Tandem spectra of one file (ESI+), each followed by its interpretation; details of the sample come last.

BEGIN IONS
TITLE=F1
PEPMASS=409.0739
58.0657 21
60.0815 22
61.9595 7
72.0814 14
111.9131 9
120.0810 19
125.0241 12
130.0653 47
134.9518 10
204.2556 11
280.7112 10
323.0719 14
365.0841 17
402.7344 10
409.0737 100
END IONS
Mass differences fit CO2 to 365.0841. Small ions: 130.0653 C9H8N+, 125.0241 C6H5O3+, 120.0810 C8H10N+, 72.0814 C4H10N+, 58.0657 C3H8N+. Possible markers: 130.0653 (indole methylene), 120.0810 (phenylalanine immonium). CE 27.5.

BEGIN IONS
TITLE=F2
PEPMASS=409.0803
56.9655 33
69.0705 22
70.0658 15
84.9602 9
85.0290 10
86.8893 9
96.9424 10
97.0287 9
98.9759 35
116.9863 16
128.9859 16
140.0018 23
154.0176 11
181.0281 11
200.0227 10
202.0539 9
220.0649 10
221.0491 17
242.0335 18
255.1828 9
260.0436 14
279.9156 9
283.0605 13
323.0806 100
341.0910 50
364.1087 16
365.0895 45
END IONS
Mass differences fit C3H2O3 to 323.0806. Small ions: 97.0287 C5H5O2+, 85.0290 C4H5O2+, 69.0705 C5H9+. CE 27.5.

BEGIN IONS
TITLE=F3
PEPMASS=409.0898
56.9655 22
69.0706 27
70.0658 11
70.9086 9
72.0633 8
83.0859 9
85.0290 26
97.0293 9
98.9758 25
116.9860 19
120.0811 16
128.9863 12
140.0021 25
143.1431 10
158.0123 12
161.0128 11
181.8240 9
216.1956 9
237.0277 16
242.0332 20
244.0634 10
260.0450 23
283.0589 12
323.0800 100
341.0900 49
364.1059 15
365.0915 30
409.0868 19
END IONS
Small ions: 143.1431 C9H19O+, 120.0811 C8H10N+, 85.0290 C4H5O2+, 83.0859 C6H11+, 70.0658 C4H8N+. Possible markers: 120.0811 (phenylalanine immonium). CE 27.5.

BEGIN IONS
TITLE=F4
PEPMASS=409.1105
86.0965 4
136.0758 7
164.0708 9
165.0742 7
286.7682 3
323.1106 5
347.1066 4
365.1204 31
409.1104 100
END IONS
Mass differences fit CO2 to 365.1204, C3H2O3 to 323.1106. Small ions: 136.0758 C8H10NO+, 86.0965 C5H12N+. Possible markers: 136.0758 (tyrosine immonium). CE 27.5.

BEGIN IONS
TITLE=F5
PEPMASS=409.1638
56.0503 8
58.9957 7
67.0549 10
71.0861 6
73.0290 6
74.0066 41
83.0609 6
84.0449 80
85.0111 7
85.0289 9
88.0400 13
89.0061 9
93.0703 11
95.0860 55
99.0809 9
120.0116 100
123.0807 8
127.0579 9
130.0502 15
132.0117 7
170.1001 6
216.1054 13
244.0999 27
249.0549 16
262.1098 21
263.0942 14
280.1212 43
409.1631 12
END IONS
Mass differences fit C5H7NO3 to 280.1212. Formula candidates: C16H29N2O8S+ (84% of fragment height). Under C16H29N2O8S+: assigned ions: 280.1212 C11H22NO5S+, 249.0549 C8H13N2O5S+, 244.0999 C11H18NO3S+, 216.1054 C10H18NO2S+, 170.1001 C9H16NS+, 132.0117 C4H6NO2S+, 130.0502 C5H8NO3+, 127.0579 C7H11S+, 123.0807 C8H11O+, 120.0116 C3H6NO2S+, 99.0809 C6H11O+, 95.0860 C7H11+, 93.0703 C7H9+, 89.0061 C3H5OS+, 88.0400 C3H6NO2+, 85.0289 C4H5O2+, 85.0111 C4H5S+, 84.0449 C4H6NO+, 83.0609 C4H7N2+, 74.0066 C2H4NS+, 73.0290 C3H5O2+, 71.0861 C5H11+, 67.0549 C5H7+, 58.9957 C2H3S+, 56.0503 C3H6N+. CE 27.5.

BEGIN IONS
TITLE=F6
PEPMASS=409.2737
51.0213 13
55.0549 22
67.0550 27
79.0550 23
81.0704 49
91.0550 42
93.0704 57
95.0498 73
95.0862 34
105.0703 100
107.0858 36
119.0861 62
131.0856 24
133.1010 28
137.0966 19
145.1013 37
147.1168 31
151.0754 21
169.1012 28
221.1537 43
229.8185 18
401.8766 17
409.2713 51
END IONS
Formula candidates: C27H37O3+ (79% of fragment height). Under C27H37O3+: assigned ions: 221.1537 C14H21O2+, 169.1012 C13H13+, 151.0754 C9H11O2+, 147.1168 C11H15+, 145.1013 C11H13+, 137.0966 C9H13O+, 133.1010 C10H13+, 131.0856 C10H11+, 119.0861 C9H11+, 107.0858 C8H11+, 105.0703 C8H9+, 95.0862 C7H11+, 95.0498 C6H7O+, 93.0704 C7H9+, 91.0550 C7H7+, 81.0704 C6H9+, 79.0550 C6H7+, 67.0550 C5H7+, 55.0549 C4H7+. CE 27.5.

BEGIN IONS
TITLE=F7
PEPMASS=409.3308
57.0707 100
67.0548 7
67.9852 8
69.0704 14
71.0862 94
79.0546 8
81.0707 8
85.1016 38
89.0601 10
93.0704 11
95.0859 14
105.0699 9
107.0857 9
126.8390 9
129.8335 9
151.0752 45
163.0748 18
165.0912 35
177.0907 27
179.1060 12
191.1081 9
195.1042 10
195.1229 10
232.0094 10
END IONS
Tentative composition C25H45O4+. This spectrum alone may not be enough to confirm it. Estimated probability 0.59. CE 27.5.
Peak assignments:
177.0907 C11H13O2+
165.0912 C10H13O2+
163.0748 C10H11O2+
151.0752 C9H11O2+
107.0857 C8H11+
105.0699 C8H9+
95.0859 C7H11+
93.0704 C7H9+
85.1016 C6H13+
81.0707 C6H9+
79.0546 C6H7+
71.0862 C5H11+
69.0704 C5H9+
67.0548 C5H7+
57.0707 C4H9+

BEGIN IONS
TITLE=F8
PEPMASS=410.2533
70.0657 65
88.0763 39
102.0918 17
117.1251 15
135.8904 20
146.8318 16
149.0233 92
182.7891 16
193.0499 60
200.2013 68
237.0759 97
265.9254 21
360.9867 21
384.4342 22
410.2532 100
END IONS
Ion C22H36NO6+, likely [M+H]+ of C22H35NO6; structure open. Estimated probability 0.72. CE 27.5.
Possible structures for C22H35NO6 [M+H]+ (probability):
CCCCCCCCN(CCO)CCOC(=O)c1ccc(C(=O)OCCO)cc1 (in silico): 0.16
not listed: 0.84
Peak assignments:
410.2532 C22H36NO6+ (precursor)
237.0759 C12H13O5+
200.2013 C12H26NO+
193.0499 C10H9O4+
149.0233 C8H5O3+
102.0918 C5H12NO+
88.0763 C4H10NO+
70.0657 C4H8N+

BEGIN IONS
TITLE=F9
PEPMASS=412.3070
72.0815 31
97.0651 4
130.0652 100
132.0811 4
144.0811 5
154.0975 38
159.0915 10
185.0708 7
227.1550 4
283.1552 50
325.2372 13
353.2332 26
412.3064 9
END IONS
Mass differences fit C3H9N to 353.2332. Small ions: 159.0915 C10H11N2+, 154.0975 C7H12N3O+, 130.0652 C9H8N+, 72.0815 C4H10N+. Possible markers: 130.0652 (indole methylene). Formula candidates: C24H38N5O+ (80% of fragment height). CE 27.5.

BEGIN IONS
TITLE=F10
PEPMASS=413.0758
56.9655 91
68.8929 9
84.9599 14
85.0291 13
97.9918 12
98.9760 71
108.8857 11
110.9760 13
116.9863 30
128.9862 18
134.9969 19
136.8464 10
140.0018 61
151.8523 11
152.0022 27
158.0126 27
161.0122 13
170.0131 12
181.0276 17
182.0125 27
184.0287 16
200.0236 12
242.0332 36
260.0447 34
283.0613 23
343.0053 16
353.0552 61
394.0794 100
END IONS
Mass differences fit C2H4O2 to 353.0552. Small ions: 85.0291 C4H5O2+. CE 27.5.

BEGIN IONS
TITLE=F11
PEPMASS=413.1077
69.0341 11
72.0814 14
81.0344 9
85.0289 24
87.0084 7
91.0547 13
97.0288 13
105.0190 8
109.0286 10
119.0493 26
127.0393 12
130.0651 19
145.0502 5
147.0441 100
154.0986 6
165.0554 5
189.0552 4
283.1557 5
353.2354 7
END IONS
Ion C18H21O11+, likely [M+H]+ of C18H20O11; structure open. Estimated probability 0.81. CE 27.5.
Peak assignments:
189.0552 C11H9O3+
165.0554 C9H9O3+
147.0441 C9H7O2+
145.0502 C6H9O4+
127.0393 C6H7O3+
119.0493 C8H7O+
109.0286 C6H5O2+
105.0190 C3H5O4+
97.0288 C5H5O2+
91.0547 C7H7+
87.0084 C3H3O3+
85.0289 C4H5O2+
81.0344 C5H5O+
69.0341 C4H5O+

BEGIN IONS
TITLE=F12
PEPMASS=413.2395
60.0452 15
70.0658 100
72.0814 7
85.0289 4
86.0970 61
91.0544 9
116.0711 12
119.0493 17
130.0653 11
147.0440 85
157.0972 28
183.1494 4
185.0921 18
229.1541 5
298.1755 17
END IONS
Ion C19H33N4O6+, likely [M+H]+ of C19H32N4O6; structure open. Estimated probability 0.81. CE 27.5.
Peak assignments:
185.0921 C8H13N2O3+
183.1494 C10H19N2O+
157.0972 C7H13N2O2+
147.0440 C9H7O2+
130.0653 C9H8N+
119.0493 C8H7O+
116.0711 C5H10NO2+
91.0544 C7H7+
86.0970 C5H12N+
85.0289 C4H5O2+
72.0814 C4H10N+
70.0658 C4H8N+
60.0452 C2H6NO+

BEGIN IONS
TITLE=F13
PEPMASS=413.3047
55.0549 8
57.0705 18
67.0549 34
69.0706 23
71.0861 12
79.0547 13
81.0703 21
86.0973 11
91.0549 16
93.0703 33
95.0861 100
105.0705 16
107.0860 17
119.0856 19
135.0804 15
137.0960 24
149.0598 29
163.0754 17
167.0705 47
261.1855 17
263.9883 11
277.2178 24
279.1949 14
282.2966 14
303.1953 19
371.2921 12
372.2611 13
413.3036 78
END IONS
Small ions: 137.0960 C9H13O+, 135.0804 C9H11O+, 119.0856 C9H11+, 107.0860 C8H11+, 105.0705 C8H9+, 95.0861 C7H11+, 93.0703 C7H9+, 91.0549 C7H7+, 81.0703 C6H9+, 79.0547 C6H7+, 71.0861 C5H11+, 69.0706 C5H9+, 67.0549 C5H7+. Possible markers: 91.0549 (benzyl or tropylium). CE 27.5.

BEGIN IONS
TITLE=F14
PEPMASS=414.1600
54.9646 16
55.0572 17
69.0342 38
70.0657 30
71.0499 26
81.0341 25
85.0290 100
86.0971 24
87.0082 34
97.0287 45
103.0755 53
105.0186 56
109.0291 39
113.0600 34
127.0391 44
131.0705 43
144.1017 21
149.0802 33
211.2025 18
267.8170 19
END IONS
Tentative composition C15H28NO12+. Estimated probability 0.60. CE 27.5.
Peak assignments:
149.0802 C6H13O4+
144.1017 C7H14NO2+
131.0705 C6H11O3+
127.0391 C6H7O3+
113.0600 C6H9O2+
109.0291 C6H5O2+
105.0186 C3H5O4+
103.0755 C5H11O2+
97.0287 C5H5O2+
87.0082 C3H3O3+
86.0971 C5H12N+
85.0290 C4H5O2+
81.0341 C5H5O+
71.0499 C4H7O+
70.0657 C4H8N+
69.0342 C4H5O+

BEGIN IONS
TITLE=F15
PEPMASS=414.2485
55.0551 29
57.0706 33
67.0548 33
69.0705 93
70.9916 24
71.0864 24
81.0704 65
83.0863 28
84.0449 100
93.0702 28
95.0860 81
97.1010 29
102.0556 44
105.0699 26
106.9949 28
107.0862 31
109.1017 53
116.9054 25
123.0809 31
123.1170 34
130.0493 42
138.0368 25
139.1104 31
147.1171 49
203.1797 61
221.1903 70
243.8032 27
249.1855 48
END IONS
Tentative composition C21H36NO7+. Estimated probability 0.61. CE 27.5.
Peak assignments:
249.1855 C16H25O2+
221.1903 C15H25O+
203.1797 C15H23+
147.1171 C11H15+
123.1170 C9H15+
123.0809 C8H11O+
109.1017 C8H13+
107.0862 C8H11+
105.0699 C8H9+
97.1010 C7H13+
95.0860 C7H11+
93.0702 C7H9+
83.0863 C6H11+
81.0704 C6H9+
71.0864 C5H11+
69.0705 C5H9+
67.0548 C5H7+
57.0706 C4H9+
55.0551 C4H7+

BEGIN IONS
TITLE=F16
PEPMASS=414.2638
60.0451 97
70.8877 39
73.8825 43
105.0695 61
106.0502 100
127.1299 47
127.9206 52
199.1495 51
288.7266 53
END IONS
Tentative composition C25H36NO4+. Estimated probability 0.74. CE 27.5.
Peak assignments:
199.1495 C15H19+
106.0502 C3H8NO3+
105.0695 C8H9+
60.0451 C2H6NO+

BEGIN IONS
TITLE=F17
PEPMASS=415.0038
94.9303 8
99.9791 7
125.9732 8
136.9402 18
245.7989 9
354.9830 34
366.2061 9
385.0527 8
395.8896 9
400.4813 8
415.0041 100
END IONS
Likely inorganic or metal-containing ion. Estimated probability 0.65. CE 27.5.

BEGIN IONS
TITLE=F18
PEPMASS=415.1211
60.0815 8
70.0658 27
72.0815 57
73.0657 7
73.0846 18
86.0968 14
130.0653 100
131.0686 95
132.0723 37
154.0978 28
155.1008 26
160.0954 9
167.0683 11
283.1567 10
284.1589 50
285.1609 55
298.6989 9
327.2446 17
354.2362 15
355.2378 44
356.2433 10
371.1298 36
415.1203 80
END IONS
Small ions: 154.0978 C7H12N3O+, 130.0653 C9H8N+, 86.0968 C5H12N+. Possible markers: 130.0653 (indole methylene). CE 27.5.

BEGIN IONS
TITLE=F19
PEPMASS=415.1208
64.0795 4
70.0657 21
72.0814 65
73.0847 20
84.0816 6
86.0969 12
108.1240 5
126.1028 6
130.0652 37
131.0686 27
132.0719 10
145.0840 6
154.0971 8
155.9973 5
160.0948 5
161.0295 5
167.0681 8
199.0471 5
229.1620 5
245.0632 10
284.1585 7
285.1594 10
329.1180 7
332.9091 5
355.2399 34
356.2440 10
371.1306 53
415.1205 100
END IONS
Small ions: 130.0652 C9H8N+, 126.1028 C6H12N3+, 86.0969 C5H12N+, 72.0814 C4H10N+, 70.0657 C4H8N+. Possible markers: 130.0652 (indole methylene), 86.0969 (leucine or isoleucine immonium), 70.0657 (proline immonium). Formula candidates: C14H19N6O9+ (58% of fragment height). CE 27.5.

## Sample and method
Study organism: Physcomitrium patens
Instrument: Q Exactive
Data set: Reference metabolome of Physcomitrium patens, several tissues, redundant spectra removed
